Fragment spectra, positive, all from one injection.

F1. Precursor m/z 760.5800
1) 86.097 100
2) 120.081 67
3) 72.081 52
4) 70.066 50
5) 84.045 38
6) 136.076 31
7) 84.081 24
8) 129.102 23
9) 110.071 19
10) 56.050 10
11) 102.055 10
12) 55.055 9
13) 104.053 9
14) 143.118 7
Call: Small ions: 143.118 C7H15N2O+, 136.076 C8H10NO+, 129.102 C6H13N2O+, 120.081 C8H10N+, 110.071 C5H8N3+, 102.055 C4H8NO2+, 86.097 C5H12N+, 84.081 C5H10N+, 84.045 C4H6NO+, 72.081 C4H10N+, 70.066 C4H8N+, 56.050 C3H6N+, 55.055 C4H7+. Possible markers: 136.076 (tyrosine immonium), 120.081 (phenylalanine immonium), 110.071 (histidine immonium). It comes off at 5.8 min.

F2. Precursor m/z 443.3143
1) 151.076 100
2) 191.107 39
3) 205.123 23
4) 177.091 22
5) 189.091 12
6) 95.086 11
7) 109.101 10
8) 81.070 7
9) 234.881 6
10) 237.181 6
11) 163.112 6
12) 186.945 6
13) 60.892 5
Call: Tentatively COc1cc(C)c2c(c1)CCC(C)(CCC=C(C)CCC=C(C)CCCC(C)C(=O)O)O2 or a related isomer (C28H42O4, [M+H]+). It comes off at 7.5 min.
Peak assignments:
  81.070 C6H9+
  95.086 C7H11+
  109.101 C8H13+
  151.076 C9H11O2+
  163.112 C11H15O+
  177.091 C11H13O2+
  189.091 C12H13O2+
  191.107 C12H15O2+
  205.123 C13H17O2+
Candidates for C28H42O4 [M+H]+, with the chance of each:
  CC(=CCCC1(C)CCc2c(C)c(O)cc(C)c2O1)CCC=C(C)CCCC(C)C(=O)O: 0.14
  CC(=CCCC1(C)CCc2cc(O)c(C)c(C)c2O1)CCC=C(C)CCCC(C)C(=O)O (in silico): 0.10
  COC(=O)C(C)CCCC(C)=CCCC(C)=CCCC1(C)CCc2cc(O)cc(C)c2O1: 0.08
  COc1cc(C)c2c(c1)CCC(C)(CCC=C(C)CCC=C(C)CCCC(C)C(=O)O)O2: 0.07
  something else: 0.61

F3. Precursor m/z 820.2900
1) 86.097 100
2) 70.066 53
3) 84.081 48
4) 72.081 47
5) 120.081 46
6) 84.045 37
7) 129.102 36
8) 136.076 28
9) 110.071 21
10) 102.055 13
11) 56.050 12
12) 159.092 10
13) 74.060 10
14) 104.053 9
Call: Small ions: 159.092 C10H11N2+, 136.076 C8H10NO+, 129.102 C6H13N2O+, 120.081 C8H10N+, 110.071 C5H8N3+, 102.055 C4H8NO2+, 86.097 C5H12N+, 84.081 C5H10N+, 84.045 C4H6NO+, 74.060 C3H8NO+, 72.081 C4H10N+, 70.066 C4H8N+, 56.050 C3H6N+. Possible markers: 136.076 (tyrosine immonium), 120.081 (phenylalanine immonium), 110.071 (histidine immonium). It comes off at 5.3 min.

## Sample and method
Organism: Mus musculus
MS platform: Q Exactive
Run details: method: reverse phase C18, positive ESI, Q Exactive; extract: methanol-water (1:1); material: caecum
Dataset: ABX 3D Mouse Plates 1-16
MassIVE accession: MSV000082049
